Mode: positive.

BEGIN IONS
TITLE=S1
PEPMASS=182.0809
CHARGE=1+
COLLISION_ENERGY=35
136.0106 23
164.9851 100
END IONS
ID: Tentative composition C9H12NO3+. A better scan would help confirm this. Much of the strong signal is not assigned to this ion. tR 1087 s.

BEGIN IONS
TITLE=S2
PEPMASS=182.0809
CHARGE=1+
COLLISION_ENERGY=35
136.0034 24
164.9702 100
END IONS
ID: Tentative composition C9H12NO3+. A better scan would help confirm this. Much of the strong signal is not assigned to this ion. tR 1081 s.

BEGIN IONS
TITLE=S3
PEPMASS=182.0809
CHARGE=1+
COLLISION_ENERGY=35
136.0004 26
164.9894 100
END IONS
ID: Tentative composition C9H12NO3+. A better scan would help confirm this. Much of the strong signal is not assigned to this ion. tR 1084 s.

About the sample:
Listed for the study as a whole: Petroselinum crispum, blank sample
Mass spectrometer: LTQ-FT (Thermo Fisher Scientific)
Sample: tissue: root; organism: Petroselinum crispum; treatment: cultivation shelf grown; cultivar: Paramount
Project: LC-MS analysis of parsley
Accession: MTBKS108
